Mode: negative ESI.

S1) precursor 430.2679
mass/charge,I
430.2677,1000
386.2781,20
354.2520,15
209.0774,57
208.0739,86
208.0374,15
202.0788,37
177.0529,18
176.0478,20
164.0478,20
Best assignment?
Losses from the precursor: CO2 to 386.2781. C26H37O5-; most likely C26H38O5 as [M-H]-. No structure assigned. Class: Prenol lipids. The selected precursor is its M+1 isotope peak. Estimated probability 0.79.

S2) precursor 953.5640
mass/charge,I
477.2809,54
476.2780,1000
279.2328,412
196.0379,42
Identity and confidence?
Tentative composition C46H87N2O14P2-. Class: Glycerophospholipids. Estimated probability 0.84.

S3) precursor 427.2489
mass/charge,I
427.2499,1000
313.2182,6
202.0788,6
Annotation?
Tentative composition C26H35O5-. Estimated probability 0.89.

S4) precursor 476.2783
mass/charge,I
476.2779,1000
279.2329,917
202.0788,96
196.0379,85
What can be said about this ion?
Probably LPE 18:2, C23H44NO7P, as [M-H]-. Estimated probability 0.82.

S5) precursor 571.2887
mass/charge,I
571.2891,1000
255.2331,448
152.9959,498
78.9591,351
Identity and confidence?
Probably LPI 16:0, C25H49O12P, as [M-H]-. Estimated probability 0.72.

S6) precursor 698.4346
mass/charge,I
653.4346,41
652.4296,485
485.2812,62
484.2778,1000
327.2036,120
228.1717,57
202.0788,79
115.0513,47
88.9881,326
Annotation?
Losses from the precursor: CH2O2 to 652.4296.

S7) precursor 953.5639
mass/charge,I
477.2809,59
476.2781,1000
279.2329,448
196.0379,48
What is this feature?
Tentative composition C46H87N2O14P2-. Class: Glycerophospholipids. Estimated probability 0.84.

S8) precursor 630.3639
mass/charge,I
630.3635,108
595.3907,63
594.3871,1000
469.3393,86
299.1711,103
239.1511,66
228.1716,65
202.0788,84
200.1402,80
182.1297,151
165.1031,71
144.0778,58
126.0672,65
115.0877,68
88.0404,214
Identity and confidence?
Losses from the precursor: HCl to 594.3871. C30H53ClN5O7-; most likely C30H53N5O7 as [M+Cl]-. No structure assigned. Class: Peptidomimetics. Estimated probability 0.84.
Candidates for C30H53N5O7 [M+Cl]-, with the chance of each: emericellamide C, CCCCCCCC1OC(=O)C(C)NC(=O)C(C)NC(=O)C(CC(C)C)NC(=O)C(C(C)C)NC(=O)CNC(=O)C1C: 10%; emericellamide D, CCCCCCC(C)C1CC(=O)NCC(=O)NC(C(C)C)C(=O)NC(CC(C)C)C(=O)NC(C)C(=O)NC(C)C(=O)O1: 6%; other: 84%

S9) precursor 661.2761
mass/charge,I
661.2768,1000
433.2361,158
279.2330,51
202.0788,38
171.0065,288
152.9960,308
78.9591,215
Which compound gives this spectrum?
Candidate ion formulas, none certain: C27H51O14P2- (score 0.64, explains 100%). The first would be C27H52O14P2 as [M-H]-.

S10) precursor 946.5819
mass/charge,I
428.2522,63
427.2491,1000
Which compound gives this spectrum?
A weak lead: PS 44:8, C50H82NO10P, [M+CH3COO]-. Estimated probability 0.54.

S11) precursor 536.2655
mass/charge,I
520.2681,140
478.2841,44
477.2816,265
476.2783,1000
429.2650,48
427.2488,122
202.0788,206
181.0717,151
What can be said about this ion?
Ion formula C31H38NO7-; adduct and structure open. This scan alone may not settle the call.

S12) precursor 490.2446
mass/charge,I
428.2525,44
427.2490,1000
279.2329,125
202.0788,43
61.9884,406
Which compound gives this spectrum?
Candidate ion formulas, none certain: C26H36NO8- (score 0.86, explains 91%).

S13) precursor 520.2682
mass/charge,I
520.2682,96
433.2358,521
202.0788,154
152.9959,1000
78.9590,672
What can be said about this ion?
A weak lead: LPS 18:2, C24H44NO9P, [M-H]-. Estimated probability 0.50.

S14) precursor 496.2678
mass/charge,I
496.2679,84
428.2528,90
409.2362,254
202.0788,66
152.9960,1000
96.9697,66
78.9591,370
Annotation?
Probably LPS 16:0, C22H44NO9P, as [M-H]-. Estimated probability 0.86.

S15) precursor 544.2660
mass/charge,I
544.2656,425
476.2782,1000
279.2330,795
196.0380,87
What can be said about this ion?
Probably LPE 18:2, C23H44NO7P, as [M-H+HCOONa]-. This ion alone may not settle the call. Estimated probability 0.76.

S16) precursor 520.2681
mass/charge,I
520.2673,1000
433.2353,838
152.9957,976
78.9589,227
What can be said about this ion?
A weak lead: LPS 18:2, C24H44NO9P, [M-H]-. Estimated probability 0.51.

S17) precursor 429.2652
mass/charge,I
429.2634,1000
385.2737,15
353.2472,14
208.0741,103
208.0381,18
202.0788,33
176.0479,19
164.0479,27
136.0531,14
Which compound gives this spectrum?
C26H37O5-; most likely C26H38O5 as [M-H]-. No structure assigned. Class: Prenol lipids. Estimated probability 0.83.
Candidates for C26H38O5 [M-H]-, with the chance of each: COC(=O)C1=C(C)C(C)(CC=C(C)CCC=C(C)CCC2OC2(C)C)C(=O)C(C)=C1O: 25%; C=C1CCC(O)C(C)(C)C1CCC(C)=CCC1(C)C(=O)C(C)=C(O)C(C(=O)OC)=C1C: 23%; Simplicissin, COC(=O)C1=C(C)C2(C)CC3(OC2=C(C)C1=O)C(C)CCC1C(C)(C)C(O)CCC13C: 5%; COC(=O)C1=C(O)C(C)(CC=C(C)CCC=C(C)CCC2OC2(C)C)C(=O)C(C)=C1C: 4%; other: 43%

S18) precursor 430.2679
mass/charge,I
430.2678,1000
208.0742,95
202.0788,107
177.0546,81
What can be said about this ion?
C26H37O5-; most likely C26H38O5 as [M-H]-. No structure assigned. Class: Prenol lipids. The selected precursor is its M+1 isotope peak. Estimated probability 0.79.

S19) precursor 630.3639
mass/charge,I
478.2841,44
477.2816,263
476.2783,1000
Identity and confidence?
C30H53ClN5O7-; most likely C30H53N5O7 as [M+Cl]-. No structure assigned. This scan alone may not settle the call. Estimated probability 0.81.
Candidates for C30H53N5O7 [M+Cl]-, with the chance of each: emericellamide C, CCCCCCCC1OC(=O)C(C)NC(=O)C(C)NC(=O)C(CC(C)C)NC(=O)C(C(C)C)NC(=O)CNC(=O)C1C: 8%; emericellamide D, CCCCCCC(C)C1CC(=O)NCC(=O)NC(C(C)C)C(=O)NC(CC(C)C)C(=O)NC(C)C(=O)NC(C)C(=O)O1: 5%; other: 87%

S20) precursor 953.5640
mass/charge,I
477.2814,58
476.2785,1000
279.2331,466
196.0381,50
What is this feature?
Tentative composition C46H87N2O14P2-. Class: Glycerophospholipids. Estimated probability 0.84.

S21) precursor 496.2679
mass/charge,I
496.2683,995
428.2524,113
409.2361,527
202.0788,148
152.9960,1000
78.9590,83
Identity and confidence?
Probably LPS 16:0, C22H44NO9P, as [M-H]-. Estimated probability 0.85.

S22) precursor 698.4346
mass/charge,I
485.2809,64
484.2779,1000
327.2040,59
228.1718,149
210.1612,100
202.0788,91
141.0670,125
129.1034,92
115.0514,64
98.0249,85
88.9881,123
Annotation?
Low-mass fragments fit 141.0670 C6H9N2O2-, 129.1034 C6H13N2O-, 98.0249 C4H4NO2-. Candidate ion formulas, none certain: C34H60N5O10- (score 0.81, explains 94%).

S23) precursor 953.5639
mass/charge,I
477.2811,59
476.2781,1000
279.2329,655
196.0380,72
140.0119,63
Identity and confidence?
Tentative composition C46H87N2O14P2-. Class: Glycerophospholipids. Estimated probability 0.84.

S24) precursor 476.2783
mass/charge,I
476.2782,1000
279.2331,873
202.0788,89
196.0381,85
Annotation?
Probably LPE 18:2, C23H44NO7P, as [M-H]-. Estimated probability 0.82.

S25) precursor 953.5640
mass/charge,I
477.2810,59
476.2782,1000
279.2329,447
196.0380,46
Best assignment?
Tentative composition C46H87N2O14P2-. Class: Glycerophospholipids. Estimated probability 0.84.
